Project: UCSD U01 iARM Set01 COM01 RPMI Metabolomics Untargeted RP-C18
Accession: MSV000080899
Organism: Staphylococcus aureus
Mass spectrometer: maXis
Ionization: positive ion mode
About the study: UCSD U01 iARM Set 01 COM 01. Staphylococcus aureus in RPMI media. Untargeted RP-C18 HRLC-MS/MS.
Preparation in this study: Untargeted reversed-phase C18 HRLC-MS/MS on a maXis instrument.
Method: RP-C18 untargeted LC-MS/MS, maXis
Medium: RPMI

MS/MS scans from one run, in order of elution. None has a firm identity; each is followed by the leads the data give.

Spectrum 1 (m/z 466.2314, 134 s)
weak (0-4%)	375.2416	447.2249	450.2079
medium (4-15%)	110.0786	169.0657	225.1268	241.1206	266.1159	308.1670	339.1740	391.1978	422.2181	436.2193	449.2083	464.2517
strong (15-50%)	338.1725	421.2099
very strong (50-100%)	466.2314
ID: Likely formula C19H33N5O7 ([M+Na]+, ion C19H33N5NaO7+). This scan alone may not settle the call.
Peak assignments: 466.2314 C19H33N5NaO7+ (precursor); 436.2193 C18H31N5NaO6+ loss of CH2O; 421.2099 C18H30N4NaO6+ loss of CH3NO; 308.1670 C12H23N5NaO3+ loss of C7H10O4; 169.0657 C12H9O+

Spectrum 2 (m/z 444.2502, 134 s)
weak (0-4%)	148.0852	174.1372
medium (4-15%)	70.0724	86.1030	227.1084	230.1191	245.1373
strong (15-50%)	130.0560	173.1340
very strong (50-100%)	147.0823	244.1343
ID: Likely formula C19H33N5O7 ([M+H]+, ion C19H34N5O7+). This scan alone may not settle the call.
Structure candidates for C19H33N5O7 [M+H]+, most likely first: 0.10 CCC(C)C(NC(=O)C(N)CO)C(=O)N1CCCC1C(=O)NC(CCC(N)=O)C(=O)O (in silico); 0.05 CC(C)CC(NC(=O)C(N)CO)C(=O)N1CCCC1C(=O)NC(CCC(N)=O)C(=O)O (in silico); 0.85 not listed
Peak assignments: 244.1343 C15H18NO2+; 230.1191 C14H16NO2+; 227.1084 C15H15O2+; 173.1340 C13H17+; 147.0823 C10H11O+

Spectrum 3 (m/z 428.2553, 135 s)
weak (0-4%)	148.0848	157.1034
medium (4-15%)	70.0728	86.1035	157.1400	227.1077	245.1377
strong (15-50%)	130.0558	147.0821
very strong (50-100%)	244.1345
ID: Best ion formula, uncertain: C19H34N5O6+. Some main peaks are unassigned, so the spectrum may be mixed.

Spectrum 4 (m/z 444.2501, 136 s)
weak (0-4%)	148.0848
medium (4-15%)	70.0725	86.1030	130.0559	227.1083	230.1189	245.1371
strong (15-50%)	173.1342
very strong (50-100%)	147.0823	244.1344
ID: Likely formula C19H33N5O7 ([M+H]+, ion C19H34N5O7+). This scan alone may not settle the call.
Structure candidates for C19H33N5O7 [M+H]+, most likely first: 0.09 CCC(C)C(NC(=O)C(N)CO)C(=O)N1CCCC1C(=O)NC(CCC(N)=O)C(=O)O (in silico); 0.05 CC(C)CC(NC(=O)C(N)CO)C(=O)N1CCCC1C(=O)NC(CCC(N)=O)C(=O)O (in silico); 0.86 not listed
Peak assignments: 244.1344 C15H18NO2+; 230.1189 C14H16NO2+; 227.1083 C15H15O2+; 173.1342 C13H17+; 147.0823 C10H11O+

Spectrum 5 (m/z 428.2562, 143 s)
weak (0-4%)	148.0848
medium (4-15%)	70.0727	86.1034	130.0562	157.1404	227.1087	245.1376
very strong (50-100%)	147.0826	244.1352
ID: Best ion formula, uncertain: C19H34N5O6+. Some main peaks are unassigned, so the spectrum may be mixed.

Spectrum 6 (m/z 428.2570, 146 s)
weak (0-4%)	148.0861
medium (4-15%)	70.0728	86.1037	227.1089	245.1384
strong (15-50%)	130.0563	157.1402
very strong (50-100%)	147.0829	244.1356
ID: Best ion formula, uncertain: C19H34N5O6+.

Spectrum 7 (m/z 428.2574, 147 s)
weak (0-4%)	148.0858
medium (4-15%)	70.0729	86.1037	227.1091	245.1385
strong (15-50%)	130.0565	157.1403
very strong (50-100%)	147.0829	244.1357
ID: Best ion formula, uncertain: C19H34N5O6+.

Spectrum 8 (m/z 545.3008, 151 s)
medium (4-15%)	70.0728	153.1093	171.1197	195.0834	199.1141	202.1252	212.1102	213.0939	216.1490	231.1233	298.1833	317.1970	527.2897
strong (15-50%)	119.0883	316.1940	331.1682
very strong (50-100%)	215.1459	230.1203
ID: Likely formula C23H40N6O9 ([M+H]+, ion C23H41N6O9+). This scan alone may not settle the call.
Structure candidates for C23H40N6O9 [M+H]+, most likely first: 0.18 CC(C)C(NC(=O)C1CCCN1C(=O)C(NC(=O)C(CCC(N)=O)NC(=O)C(N)C(C)O)C(C)O)C(=O)O (in silico); 0.82 not listed
Peak assignments: 331.1682 C11H27N2O9+; 230.1203 C14H16NO2+

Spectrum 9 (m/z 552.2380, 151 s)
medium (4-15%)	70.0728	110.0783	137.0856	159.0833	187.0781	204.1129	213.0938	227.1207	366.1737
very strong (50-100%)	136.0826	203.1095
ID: Best ion formula, uncertain: C24H34N5O10+. This scan alone may not settle the call. Some main peaks are unassigned, so the spectrum may be mixed.

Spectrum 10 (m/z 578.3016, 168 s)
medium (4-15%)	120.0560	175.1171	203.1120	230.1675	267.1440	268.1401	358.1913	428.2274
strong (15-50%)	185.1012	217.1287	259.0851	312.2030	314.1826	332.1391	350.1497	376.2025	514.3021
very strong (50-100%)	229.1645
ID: Best ion formula, uncertain: C24H44N5O11+. This ion alone may not settle the call.
Peak assignments: 376.2025 C11H30N5O9+; 358.1913 C11H28N5O8+; 350.1497 C8H24N5O10+; 332.1391 C8H22N5O9+; 229.1645 C10H21N4O2+; 217.1287 C8H17N4O3+; 203.1120 C7H15N4O3+; 120.0560 C6H6N3+

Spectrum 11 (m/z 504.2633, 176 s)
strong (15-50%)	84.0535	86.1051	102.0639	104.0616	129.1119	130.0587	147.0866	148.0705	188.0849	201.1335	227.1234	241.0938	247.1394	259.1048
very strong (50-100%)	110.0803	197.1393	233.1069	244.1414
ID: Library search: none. No confident formula. Low-mass fragments fit 129.1119 C5H13N4+.

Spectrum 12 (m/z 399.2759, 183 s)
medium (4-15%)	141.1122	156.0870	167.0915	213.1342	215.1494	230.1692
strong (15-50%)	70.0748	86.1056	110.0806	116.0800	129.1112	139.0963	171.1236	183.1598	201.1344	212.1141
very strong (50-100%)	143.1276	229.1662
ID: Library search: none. No confident formula. Low-mass fragments fit 143.1276 C6H15N4+.

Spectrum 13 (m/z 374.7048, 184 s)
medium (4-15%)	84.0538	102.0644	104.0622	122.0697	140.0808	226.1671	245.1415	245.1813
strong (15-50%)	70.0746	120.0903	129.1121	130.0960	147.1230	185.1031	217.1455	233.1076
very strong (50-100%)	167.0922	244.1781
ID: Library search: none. No confident formula. Low-mass fragments fit 130.0960 C5H12N3O+, 129.1121 C5H13N4+.

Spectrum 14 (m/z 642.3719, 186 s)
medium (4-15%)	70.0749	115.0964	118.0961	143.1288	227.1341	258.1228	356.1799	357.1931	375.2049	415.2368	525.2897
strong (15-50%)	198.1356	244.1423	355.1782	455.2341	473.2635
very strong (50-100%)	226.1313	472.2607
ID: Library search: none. No confident formula. Low-mass fragments fit 118.0961 C4H12N3O+, 115.0964 C4H11N4+.

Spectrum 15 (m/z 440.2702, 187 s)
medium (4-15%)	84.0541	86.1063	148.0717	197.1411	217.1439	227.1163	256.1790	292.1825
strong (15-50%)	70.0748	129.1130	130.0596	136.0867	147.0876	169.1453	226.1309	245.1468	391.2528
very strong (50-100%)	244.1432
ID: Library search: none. No confident formula. Low-mass fragments fit 84.0541 C3H6N3+.

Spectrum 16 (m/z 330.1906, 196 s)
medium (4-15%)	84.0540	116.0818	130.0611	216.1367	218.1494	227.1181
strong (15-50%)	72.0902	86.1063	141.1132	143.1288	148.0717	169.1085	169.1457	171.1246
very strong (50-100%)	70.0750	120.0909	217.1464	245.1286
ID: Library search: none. No confident formula. Low-mass fragments fit 84.0540 C3H6N3+.

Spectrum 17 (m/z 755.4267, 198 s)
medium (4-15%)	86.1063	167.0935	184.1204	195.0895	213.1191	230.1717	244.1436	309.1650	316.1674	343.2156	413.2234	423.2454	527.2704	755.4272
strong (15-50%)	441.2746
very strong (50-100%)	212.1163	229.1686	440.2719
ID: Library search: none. No confident formula.

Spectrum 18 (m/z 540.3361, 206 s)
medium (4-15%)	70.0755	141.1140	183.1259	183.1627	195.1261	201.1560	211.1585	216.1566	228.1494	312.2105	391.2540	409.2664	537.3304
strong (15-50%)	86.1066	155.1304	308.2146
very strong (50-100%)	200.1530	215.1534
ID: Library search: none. No confident formula.

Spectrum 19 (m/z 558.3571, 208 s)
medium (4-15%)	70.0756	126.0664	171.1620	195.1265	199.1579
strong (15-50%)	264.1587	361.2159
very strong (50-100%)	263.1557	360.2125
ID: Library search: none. Candidate ion formulas, none certain: C29H53NO7P+, score 0.27.

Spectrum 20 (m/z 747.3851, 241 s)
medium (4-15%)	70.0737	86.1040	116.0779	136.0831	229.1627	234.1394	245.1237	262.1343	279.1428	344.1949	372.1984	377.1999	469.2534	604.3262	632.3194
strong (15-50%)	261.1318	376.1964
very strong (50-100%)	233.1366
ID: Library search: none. No confident formula.

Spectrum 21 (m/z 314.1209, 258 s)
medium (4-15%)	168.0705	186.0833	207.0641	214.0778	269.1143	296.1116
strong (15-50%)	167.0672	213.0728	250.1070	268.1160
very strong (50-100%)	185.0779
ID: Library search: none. No confident formula. Losses from the precursor: CH2O2 to 268.1160, C5H7NO3 to 185.0779.

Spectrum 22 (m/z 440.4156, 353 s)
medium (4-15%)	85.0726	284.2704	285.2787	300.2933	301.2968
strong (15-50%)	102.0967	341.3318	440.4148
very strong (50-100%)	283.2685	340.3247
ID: Likely formula C27H53NO3 ([M+H]+, ion C27H54NO3+).
Structure candidates for C27H53NO3 [M+H]+, most likely first: 0.22 CCCCCCCCCCCCCCCC(=O)OCCN1C(C)(C)CC(O)CC1(C)C (in silico); 0.78 not listed
Peak assignments: 440.4148 C27H54NO3+ (precursor); 340.3247 C21H42NO2+ loss of C6H12O; 300.2933 C18H38NO2+ loss of C9H16O; 285.2787 C18H37O2+ loss of C9H17NO

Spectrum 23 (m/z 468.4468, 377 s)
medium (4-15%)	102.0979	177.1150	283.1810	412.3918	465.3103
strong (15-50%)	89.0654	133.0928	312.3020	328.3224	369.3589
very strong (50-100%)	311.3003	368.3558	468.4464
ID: Tentatively CCCCCCCCCCCCCCCCCC(=O)OCCN1C(C)(C)CC(O)CC1(C)C or a related isomer (C29H57NO3, [M+H]+).

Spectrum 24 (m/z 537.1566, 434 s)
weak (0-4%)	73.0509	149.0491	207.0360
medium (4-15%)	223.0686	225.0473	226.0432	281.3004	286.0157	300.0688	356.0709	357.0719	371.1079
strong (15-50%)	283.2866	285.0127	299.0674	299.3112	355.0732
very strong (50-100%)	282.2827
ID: Reads as siloxane background ion. This scan alone may not settle the call.

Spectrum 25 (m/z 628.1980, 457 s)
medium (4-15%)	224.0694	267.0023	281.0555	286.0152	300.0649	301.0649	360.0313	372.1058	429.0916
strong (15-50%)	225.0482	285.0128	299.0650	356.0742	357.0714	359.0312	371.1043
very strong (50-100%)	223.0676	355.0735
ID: Reads as siloxane background ion.
